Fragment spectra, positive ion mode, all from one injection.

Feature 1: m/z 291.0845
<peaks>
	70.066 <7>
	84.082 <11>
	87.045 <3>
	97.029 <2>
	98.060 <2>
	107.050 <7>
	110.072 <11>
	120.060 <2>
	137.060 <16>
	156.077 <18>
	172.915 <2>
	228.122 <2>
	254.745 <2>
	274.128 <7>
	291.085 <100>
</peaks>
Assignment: Small ions: 156.077 C6H10N3O2+, 110.072 C5H8N3+, 107.050 C7H7O+, 98.060 C5H8NO+, 97.029 C5H5O2+, 87.045 C4H7O2+, 84.082 C5H10N+, 70.066 C4H8N+. Possible markers: 110.072 (histidine immonium), 84.082 (lysine or pipecolate immonium), 70.066 (proline immonium). Formula candidates: C11H11N6O4+ 0.13. RT 66 s.

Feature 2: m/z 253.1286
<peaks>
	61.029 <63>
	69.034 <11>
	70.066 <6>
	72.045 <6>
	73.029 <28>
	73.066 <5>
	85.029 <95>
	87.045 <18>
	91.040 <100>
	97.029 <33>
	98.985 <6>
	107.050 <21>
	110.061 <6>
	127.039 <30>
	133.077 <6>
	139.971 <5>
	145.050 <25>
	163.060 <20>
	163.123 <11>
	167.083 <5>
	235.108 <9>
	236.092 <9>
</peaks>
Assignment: Small ions: 133.077 C8H9N2+, 110.061 C6H8NO+, 91.040 C3H7O3+, 87.045 C4H7O2+, 73.066 C4H9O+, 73.029 C3H5O2+, 72.045 C3H6NO+, 70.066 C4H8N+. RT 66 s.

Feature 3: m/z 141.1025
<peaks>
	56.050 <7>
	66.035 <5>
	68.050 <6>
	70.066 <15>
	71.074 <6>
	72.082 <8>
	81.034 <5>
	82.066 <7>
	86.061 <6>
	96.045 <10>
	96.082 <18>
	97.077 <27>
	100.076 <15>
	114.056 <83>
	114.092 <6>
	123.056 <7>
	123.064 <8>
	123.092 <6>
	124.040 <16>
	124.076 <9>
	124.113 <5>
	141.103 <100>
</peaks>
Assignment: Tentative composition C7H13N2O+. RT 66 s.
Peaks:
- 141.103 = C7H13N2O+ (precursor)
- 124.076 = C7H10NO+ (loss of NH3)
- 123.092 = C7H11N2+ (loss of H2O)
- 114.092 = C6H12NO+ (loss of HCN)
- 100.076 = C5H10NO+ (loss of C2H3N)
- 97.077 = C5H9N2+ (loss of C2H4O)
- 96.082 = C6H10N+ (loss of CH3NO)
- 96.045 = C5H6NO+ (loss of C2H7N)
- 86.061 = C4H8NO+ (loss of C3H5N)
- 82.066 = C5H8N+ (loss of C2H5NO)
- 81.034 = C5H5O+ (loss of C2H8N2)
- 72.082 = C4H10N+ (loss of C3H3NO)
- 70.066 = C4H8N+ (loss of C3H5NO)
- 68.050 = C4H6N+ (loss of C3H7NO)
- 66.035 = C4H4N+ (loss of C3H9NO)
- 56.050 = C3H6N+ (loss of C4H7NO)

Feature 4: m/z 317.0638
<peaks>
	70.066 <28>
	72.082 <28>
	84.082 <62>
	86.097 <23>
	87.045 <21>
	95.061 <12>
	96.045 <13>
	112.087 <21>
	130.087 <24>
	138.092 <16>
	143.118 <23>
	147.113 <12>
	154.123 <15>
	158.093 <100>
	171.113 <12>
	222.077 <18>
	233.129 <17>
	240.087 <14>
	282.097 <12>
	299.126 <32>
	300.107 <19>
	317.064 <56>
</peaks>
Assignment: Small ions: 158.093 C6H12N3O2+, 147.113 C6H15N2O2+, 138.092 C8H12NO+, 130.087 C6H12NO2+, 112.087 C5H10N3+, 96.045 C5H6NO+, 95.061 C5H7N2+, 87.045 C4H7O2+, 86.097 C5H12N+, 84.082 C5H10N+, 72.082 C4H10N+, 70.066 C4H8N+. Possible markers: 86.097 (leucine or isoleucine immonium), 84.082 (lysine or pipecolate immonium), 70.066 (proline immonium). RT 66 s.

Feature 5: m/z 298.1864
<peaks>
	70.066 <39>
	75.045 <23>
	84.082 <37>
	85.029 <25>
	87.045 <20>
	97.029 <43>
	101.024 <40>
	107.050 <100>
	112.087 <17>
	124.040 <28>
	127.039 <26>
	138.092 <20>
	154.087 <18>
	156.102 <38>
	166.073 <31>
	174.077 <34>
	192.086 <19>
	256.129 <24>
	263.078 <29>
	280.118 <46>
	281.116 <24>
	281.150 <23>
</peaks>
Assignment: Small ions: 112.087 C5H10N3+, 97.029 C5H5O2+, 87.045 C4H7O2+, 85.029 C4H5O2+, 84.082 C5H10N+, 75.045 C3H7O2+, 70.066 C4H8N+. Possible markers: 84.082 (lysine or pipecolate immonium), 70.066 (proline immonium). RT 66 s.

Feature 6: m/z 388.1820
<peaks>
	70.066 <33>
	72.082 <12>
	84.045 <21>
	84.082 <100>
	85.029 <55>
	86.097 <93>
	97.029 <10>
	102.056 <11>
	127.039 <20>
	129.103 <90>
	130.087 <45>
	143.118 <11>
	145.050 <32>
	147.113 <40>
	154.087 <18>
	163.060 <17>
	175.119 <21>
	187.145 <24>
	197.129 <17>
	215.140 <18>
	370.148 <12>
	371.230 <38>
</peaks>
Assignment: Small ions: 154.087 C8H12NO2+, 147.113 C6H15N2O2+, 143.118 C7H15N2O+, 130.087 C6H12NO2+, 129.103 C6H13N2O+, 127.039 C6H7O3+, 102.056 C4H8NO2+, 97.029 C5H5O2+, 86.097 C5H12N+, 85.029 C4H5O2+, 84.082 C5H10N+, 84.045 C4H6NO+, 72.082 C4H10N+, 70.066 C4H8N+. Possible markers: 86.097 (leucine or isoleucine immonium), 84.082 (lysine or pipecolate immonium), 84.045 (glutamate or glutamine fragment). RT 66 s.

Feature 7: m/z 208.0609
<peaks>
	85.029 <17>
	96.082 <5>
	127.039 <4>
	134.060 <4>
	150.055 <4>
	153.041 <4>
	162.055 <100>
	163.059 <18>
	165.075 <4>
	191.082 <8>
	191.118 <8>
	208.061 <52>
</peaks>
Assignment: C10H10NO4+; most likely C10H9NO4 as [M+H]+. No structure assigned. RT 67 s.
Structure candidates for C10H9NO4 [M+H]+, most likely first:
- 0.10 6,8-dihydroxy-3,4-dihydroisoquinoline-3-carboxylic acid, O=C(O)C1Cc2cc(O)cc(O)c2C=N1
- 0.04 JS-1, O=C(O)C1Cc2cc(O)c(O)cc2C=N1
- 0.86 something else
Peaks:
- 208.061 = C10H10NO4+ (precursor)
- 162.055 = C9H8NO2+ (loss of CH2O2)
- 150.055 = C8H8NO2+ (loss of C2H2O2)
- 134.060 = C8H8NO+ (loss of C2H2O3)
- 127.039 = C6H7O3+ (loss of C4H3NO)
- 85.029 = C4H5O2+

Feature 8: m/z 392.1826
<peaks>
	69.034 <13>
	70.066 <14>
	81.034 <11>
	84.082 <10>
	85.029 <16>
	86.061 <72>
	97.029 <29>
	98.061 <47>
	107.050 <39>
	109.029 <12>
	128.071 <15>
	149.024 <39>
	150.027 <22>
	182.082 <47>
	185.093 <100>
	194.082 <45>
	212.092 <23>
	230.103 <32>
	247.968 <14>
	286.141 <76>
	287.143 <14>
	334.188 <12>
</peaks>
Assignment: Tentative composition C19H26N3O6+. This spectrum alone may not be enough to confirm it. RT 67 s.
Structure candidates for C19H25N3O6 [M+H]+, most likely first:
- 0.13 Phe-Glu-Pro, NC(Cc1ccccc1)C(=O)NC(CCC(=O)O)C(=O)N1CCCC1C(=O)O
- 0.87 something else
Peaks:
- 286.141 = C12H20N3O5+
- 230.103 = C10H16NO5+
- 212.092 = C10H14NO4+
- 194.082 = C10H12NO3+
- 185.093 = C8H13N2O3+
- 182.082 = C9H12NO3+
- 149.024 = C8H5O3+
- 128.071 = C6H10NO2+
- 109.029 = C6H5O2+
- 107.050 = C7H7O+
- 98.061 = C5H8NO+
- 97.029 = C5H5O2+
- 86.061 = C4H8NO+
- 85.029 = C4H5O2+
- 84.082 = C5H10N+
- 81.034 = C5H5O+
- 70.066 = C4H8N+
- 69.034 = C4H5O+

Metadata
Species: Cyrtopodium glutiniferum
MS platform: Q Exactive Plus
Preparation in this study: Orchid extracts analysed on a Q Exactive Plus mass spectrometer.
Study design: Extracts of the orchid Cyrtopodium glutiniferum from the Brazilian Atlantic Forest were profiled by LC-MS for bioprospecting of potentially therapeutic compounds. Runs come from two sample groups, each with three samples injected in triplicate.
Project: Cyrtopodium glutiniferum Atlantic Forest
